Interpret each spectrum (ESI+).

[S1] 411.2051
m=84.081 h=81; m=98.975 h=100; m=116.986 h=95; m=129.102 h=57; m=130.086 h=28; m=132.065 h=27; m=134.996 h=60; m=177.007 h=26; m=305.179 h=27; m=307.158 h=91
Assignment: Tentative formulas, best first: C19H31N4O4S+ 0.09. By mass alone: 132.065 C5H10NO3+, 130.086 C6H12NO2+, 129.102 C6H13N2O+, 84.081 C5H10N+. Often a marker: 84.081 (lysine or pipecolate immonium); isomers are possible. RT = 307 s

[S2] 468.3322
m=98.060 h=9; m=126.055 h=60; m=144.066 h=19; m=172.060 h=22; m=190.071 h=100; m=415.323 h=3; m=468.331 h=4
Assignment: By mass alone: 144.066 C6H10NO3+, 126.055 C6H8NO2+, 98.060 C5H8NO+. RT = 309 s

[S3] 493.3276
m=69.070 h=7 <C5H9+>; m=95.086 h=7 <C7H11+>; m=103.039 h=11 <C4H7O3+>; m=116.070 h=23 <C5H10NO2+>; m=121.039 h=13 <C6H5N2O+>; m=139.050 h=100 <C6H7N2O2+>; m=161.995 h=7; m=173.092 h=24 <C7H13N2O3+>; m=215.103 h=9 <C9H15N2O4+>; m=493.329 h=47 <C27H45N2O6+ (precursor)>
Assignment: Best ion formula, uncertain: C27H45N2O6+. Confidence 0.59. RT = 311 s

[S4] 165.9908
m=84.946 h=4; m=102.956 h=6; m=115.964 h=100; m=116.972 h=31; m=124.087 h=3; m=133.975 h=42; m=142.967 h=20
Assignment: Likely inorganic or metal-containing ion. Confidence 0.80. RT = 312 s

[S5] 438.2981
m=69.940 h=7; m=81.070 h=11 <C6H9+>; m=114.091 h=10 <C6H12NO+>; m=160.097 h=22 <C7H14NO3+>; m=252.163 h=8; m=266.284 h=100 <C18H36N+>; m=284.295 h=40 <C18H38NO+>; m=418.492 h=8; m=420.288 h=26 <C21H43NO5P+ (loss of H2O)>; m=438.299 h=28 <C21H45NO6P+ (precursor)>
Assignment: Probably LPE O-16:1, C21H44NO6P, as [M+H]+. Confidence 0.89. RT = 319 s

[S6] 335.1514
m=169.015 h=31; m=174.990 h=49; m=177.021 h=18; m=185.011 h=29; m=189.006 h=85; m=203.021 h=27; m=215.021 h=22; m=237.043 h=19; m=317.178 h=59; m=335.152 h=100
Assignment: Probably not a sample metabolite as such: nickel adduct ion, NiC16H27N3O+. Confidence 0.84. RT = 320 s

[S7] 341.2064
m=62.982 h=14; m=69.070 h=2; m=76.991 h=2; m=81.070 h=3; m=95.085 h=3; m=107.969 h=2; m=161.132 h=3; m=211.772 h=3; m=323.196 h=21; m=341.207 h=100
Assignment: Neutral losses: H2O to 323.196. By mass alone: 161.132 C12H17+, 95.085 C7H11+, 81.070 C6H9+, 69.070 C5H9+. RT = 320 s

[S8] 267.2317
m=55.055 h=24 <C4H7+>; m=67.055 h=26 <C5H7+>; m=69.070 h=30 <C5H9+>; m=81.070 h=31 <C6H9+>; m=83.086 h=27 <C6H11+>; m=87.044 h=31 <C4H7O2+>; m=95.086 h=37 <C7H11+>; m=109.101 h=21 <C8H13+>; m=220.906 h=46; m=267.232 h=100 <C17H31O2+ (precursor)>
Assignment: Composition C17H31O2+; not identified further. A better scan would help confirm this. Confidence 0.97. RT = 324 s

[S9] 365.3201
m=83.086 h=10 <C6H11+>; m=169.101 h=7 <C13H13+>; m=170.109 h=14 <C13H14+•>; m=171.117 h=18 <C13H15+>; m=211.148 h=41 <C16H19+>; m=252.187 h=10 <C19H24+•>; m=283.242 h=69 <C21H31+ (loss of C6H10)>; m=297.257 h=20 <C22H33+ (loss of C5H8)>; m=309.257 h=21 <C23H33+ (loss of C4H8)>; m=365.320 h=100 <C27H41+ (precursor)>
Assignment: Best ion formula, uncertain: C27H41+. Confidence 0.75. RT = 326 s.
Possible structures (probability): Cc1cc2c(c3c1C(C(C)CCCC(C)C)CC3)CCC1CC(O)CCC21C as [M+H-H2O]+, p=9% | Cc1c2c(cc3c1CCC1(C)C3CCC1C(C)CCCC(C)C)C=CCC2 as [M+H]+, p=5% | none of these, p=86%

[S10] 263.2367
m=67.055 h=27 <C5H7+>; m=81.070 h=51 <C6H9+>; m=95.086 h=62 <C7H11+>; m=107.086 h=18 <C8H11+>; m=109.101 h=36 <C8H13+>; m=121.101 h=16 <C9H13+>; m=123.117 h=16 <C9H15+>; m=133.102 h=22 <C10H13+>; m=245.227 h=55 <C18H29+ (loss of H2O)>; m=263.237 h=100 <C18H31O+ (precursor)>
Assignment: Composition C18H31O+; not identified further. Confidence 1.00. RT = 327 s

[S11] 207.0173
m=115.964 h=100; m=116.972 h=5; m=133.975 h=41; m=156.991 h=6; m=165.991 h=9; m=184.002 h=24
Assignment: Likely inorganic or metal-containing ion. A better scan would help confirm this. Confidence 0.78. RT = 327 s

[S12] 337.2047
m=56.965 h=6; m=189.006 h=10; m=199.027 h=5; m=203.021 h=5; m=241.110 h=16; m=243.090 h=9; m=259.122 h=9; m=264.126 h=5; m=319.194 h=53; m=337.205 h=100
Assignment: Tentative formulas, best first: C19H30ClN2O+ 0.17. Neutral losses: H2O to 319.194. RT = 330 s

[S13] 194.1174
m=58.066 h=13 <C3H8N+>; m=107.049 h=2 <C7H7O+ (loss of C4H9NO)>; m=111.968 h=2; m=124.087 h=2; m=129.979 h=3; m=134.105 h=2; m=135.044 h=46 <C8H7O2+ (loss of C3H9N)>; m=171.032 h=2; m=189.043 h=3; m=194.118 h=100 <C11H16NO2+ (precursor)>
Assignment: [M]+ of C11H16NO2; best candidate, uncertain: (4-carboxyphenyl)methyl-trimethylazanium, C[N+](C)(C)Cc1ccc(C(=O)O)cc1. Confidence 0.58. RT = 332 s.
Possible structures for C11H16NO2 [M]+ (probability): (4-carboxyphenyl)methyl-trimethylazanium, C[N+](C)(C)Cc1ccc(C(=O)O)cc1, p=58% | (3-carboxyphenyl)methyl-trimethylazanium, C[N+](C)(C)Cc1cccc(C(=O)O)c1, p=6% | none of these, p=36%

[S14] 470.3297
m=81.070 h=5 <C6H9+>; m=95.854 h=6; m=98.060 h=8 <C5H8NO+>; m=118.050 h=45 <C4H8NO3+>; m=133.032 h=30 <C5H9O2S+>; m=146.063 h=31 <C6H12NOS+>; m=192.069 h=100 <C7H14NO3S+>; m=310.086 h=5; m=354.171 h=5; m=380.900 h=6
Assignment: Best ion formula, uncertain: C26H48NO4S+. Confidence 0.51. RT = 334 s

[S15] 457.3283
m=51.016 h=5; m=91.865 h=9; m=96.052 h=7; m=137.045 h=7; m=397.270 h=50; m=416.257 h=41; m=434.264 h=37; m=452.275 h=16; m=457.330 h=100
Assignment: Best ion formula, uncertain: C27H46NaO4+. This ion alone may not settle the call. RT = 335 s

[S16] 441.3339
m=93.070 h=7 <C7H9+>; m=95.086 h=11 <C7H11+>; m=102.070 h=7; m=109.101 h=7 <C8H13+>; m=121.101 h=8 <C9H13+>; m=123.117 h=10 <C9H15+>; m=165.091 h=17 <C10H13O2+>; m=240.107 h=7; m=344.783 h=9; m=441.333 h=100 <C27H46NaO3+ (precursor)>
Assignment: Best ion formula, uncertain: C27H46NaO3+. Confidence 0.50. RT = 336 s.
Possible structures for C27H46O3 [M+Na]+ (probability): Cc1c(C)c2c(c(C)c1O)CCC(C)(CCCCCCCCCCCCCCO)O2, p=16% | cholestan-6-oxo-3,5-diol (LMST01010126), CC(C)CCCC(C)C1CCC2C3CC(=O)C4(O)CC(O)CCC4(C)C3CCC12C, p=4% | none of these, p=80%

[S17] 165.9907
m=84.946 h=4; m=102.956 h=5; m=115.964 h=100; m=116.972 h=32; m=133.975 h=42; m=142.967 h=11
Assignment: Likely inorganic or metal-containing ion. Confidence 0.80. RT = 337 s

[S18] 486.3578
m=120.081 h=8 <C8H10N+>; m=134.097 h=8 <C9H12N+>; m=144.081 h=21 <C10H10N+>; m=162.091 h=59 <C10H12NO+>; m=180.102 h=4; m=208.097 h=100 <C11H14NO3+>; m=345.235 h=3
Assignment: Best ion formula, uncertain: C30H48NO4+. Confidence 0.50. RT = 348 s

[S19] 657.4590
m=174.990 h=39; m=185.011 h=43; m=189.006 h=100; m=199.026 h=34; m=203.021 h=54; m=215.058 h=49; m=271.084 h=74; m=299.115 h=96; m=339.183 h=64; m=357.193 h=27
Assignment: Tentative formulas, best first: C35H66N2O7P+ 0.47. RT = 350 s

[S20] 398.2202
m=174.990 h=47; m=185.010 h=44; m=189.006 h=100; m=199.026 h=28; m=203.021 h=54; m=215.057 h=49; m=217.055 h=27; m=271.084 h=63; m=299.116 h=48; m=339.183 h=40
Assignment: Tentative formulas, best first: C17H36NO7S+ 0.10. RT = 350 s

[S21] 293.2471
m=67.055 h=50 <C5H7+>; m=81.070 h=100 <C6H9+>; m=93.070 h=21 <C7H9+>; m=95.086 h=99 <C7H11+>; m=109.101 h=41 <C8H13+>; m=113.060 h=21 <C6H9O2+>; m=121.101 h=22 <C9H13+>; m=123.117 h=19 <C9H15+>; m=135.117 h=20 <C10H15+>; m=168.102 h=30
Assignment: A weak lead: FA 18:3 methyl ester, C19H32O2, [M+H]+. Confidence 0.80. RT = 352 s

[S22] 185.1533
m=55.055 h=19 <C4H7+>; m=69.070 h=50 <C5H9+>; m=83.086 h=52 <C6H11+>; m=84.960 h=30; m=93.070 h=22 <C7H9+ (loss of C4H12O2)>; m=107.085 h=19 <C8H11+ (loss of C3H10O2)>; m=120.965 h=100; m=143.981 h=42; m=149.133 h=62 <C11H17+ (loss of 2 H2O)>; m=167.143 h=23 <C11H19O+ (loss of H2O)>
Assignment: Composition C11H21O2+; not identified further. Confidence 1.00. RT = 352 s

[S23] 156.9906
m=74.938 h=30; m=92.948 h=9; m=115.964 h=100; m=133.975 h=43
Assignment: Likely inorganic or metal-containing ion. Confidence 0.80. RT = 353 s

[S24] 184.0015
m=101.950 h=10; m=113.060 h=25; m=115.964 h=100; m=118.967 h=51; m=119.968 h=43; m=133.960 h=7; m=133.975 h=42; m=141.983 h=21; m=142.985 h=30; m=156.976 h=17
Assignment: Likely inorganic or metal-containing ion. Confidence 0.80. RT = 354 s

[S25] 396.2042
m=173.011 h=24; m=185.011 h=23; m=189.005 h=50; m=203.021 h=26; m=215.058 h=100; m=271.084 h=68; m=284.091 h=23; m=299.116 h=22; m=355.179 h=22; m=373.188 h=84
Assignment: Likely metal adduct ion. Confidence 0.60. RT = 357 s

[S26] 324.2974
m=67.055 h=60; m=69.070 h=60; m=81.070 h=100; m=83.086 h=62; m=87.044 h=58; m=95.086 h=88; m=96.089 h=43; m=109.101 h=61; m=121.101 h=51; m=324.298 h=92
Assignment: Best ion formula, uncertain: C21H39O2+. What was isolated is the M+1 isotope of that ion. Confidence 0.81. RT = 359 s

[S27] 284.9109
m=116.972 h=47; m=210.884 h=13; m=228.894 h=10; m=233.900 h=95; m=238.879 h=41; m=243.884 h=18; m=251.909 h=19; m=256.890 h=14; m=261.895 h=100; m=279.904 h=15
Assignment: Likely inorganic or metal-containing ion. Confidence 0.80. RT = 360 s

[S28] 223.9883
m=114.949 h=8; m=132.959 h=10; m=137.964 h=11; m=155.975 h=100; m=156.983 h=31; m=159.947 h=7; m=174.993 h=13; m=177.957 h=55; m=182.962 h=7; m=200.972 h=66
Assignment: Likely inorganic or metal-containing ion. Confidence 0.80. RT = 361 s

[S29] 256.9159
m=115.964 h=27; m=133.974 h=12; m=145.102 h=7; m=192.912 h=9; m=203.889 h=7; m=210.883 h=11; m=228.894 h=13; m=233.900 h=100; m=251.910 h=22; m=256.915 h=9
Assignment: Likely inorganic or metal-containing ion. Confidence 0.80. RT = 363 s

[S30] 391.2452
m=57.070 h=9 <C4H9+>; m=62.894 h=5; m=71.011 h=5 <CH4NaO2+>; m=71.086 h=10 <C5H11+>; m=149.023 h=44 <C8H5O3+>; m=184.167 h=5; m=331.224 h=9 <C19H32NaO3+ (loss of C2H4O2)>; m=391.246 h=100 <C21H36NaO5+ (precursor)>
Assignment: C21H36NaO5+; most likely C21H36O5 as [M+Na]+. No structure assigned. A better scan would help confirm this. Confidence 0.91. RT = 364 s.
Possible structures for C21H36O5 [M+Na]+ (probability): [(2R,4R)-2-acetyloxy-1-hydroxyheptadec-16-yn-4-yl] acetate, C#CCCCCCCCCCCCC(CC(CO)OC(C)=O)OC(C)=O, p=8% | 1,2r-diacetoxy-4r-hydroxy-n-heptadeca-16-yne, C#CCCCCCCCCCCCC(O)CC(COC(C)=O)OC(C)=O, p=5% | none of these, p=87%

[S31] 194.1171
m=58.066 h=14 <C3H8N+>; m=107.049 h=2; m=124.087 h=5; m=129.979 h=2; m=135.044 h=50 <C8H7O2+ (loss of C3H9N)>; m=169.016 h=2; m=171.011 h=2; m=171.033 h=2; m=174.933 h=2; m=194.117 h=100 <C11H16NO2+ (precursor)>
Assignment: [M]+ of C11H16NO2; best candidate, uncertain: (4-carboxyphenyl)methyl-trimethylazanium, C[N+](C)(C)Cc1ccc(C(=O)O)cc1. Confidence 0.57. RT = 364 s.
Possible structures for C11H16NO2 [M]+ (probability): (4-carboxyphenyl)methyl-trimethylazanium, C[N+](C)(C)Cc1ccc(C(=O)O)cc1, p=57% | (3-carboxyphenyl)methyl-trimethylazanium, C[N+](C)(C)Cc1cccc(C(=O)O)c1, p=6% | none of these, p=37%

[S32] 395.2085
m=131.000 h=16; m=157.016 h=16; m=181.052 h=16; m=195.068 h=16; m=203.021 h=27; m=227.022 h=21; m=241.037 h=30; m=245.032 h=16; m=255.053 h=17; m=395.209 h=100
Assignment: Likely metal adduct ion. Confidence 0.73. RT = 365 s

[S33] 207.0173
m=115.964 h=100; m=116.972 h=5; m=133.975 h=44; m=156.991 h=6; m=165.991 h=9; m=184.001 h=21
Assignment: Likely inorganic or metal-containing ion. A better scan would help confirm this. Confidence 0.77. RT = 368 s

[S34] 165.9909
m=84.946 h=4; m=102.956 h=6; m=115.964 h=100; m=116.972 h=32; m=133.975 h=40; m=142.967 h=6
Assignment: Likely inorganic or metal-containing ion. Confidence 0.80. RT = 370 s

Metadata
Sample origin: Homo sapiens
Mass spectrometer: Q Exactive
Clinical group: rheumatoid arthritis
Material: feces
Treatment: Rox diet
Time: 14 days before diet
Dataset: Pilot Data - Human Rheumatoid arthritis
Accession: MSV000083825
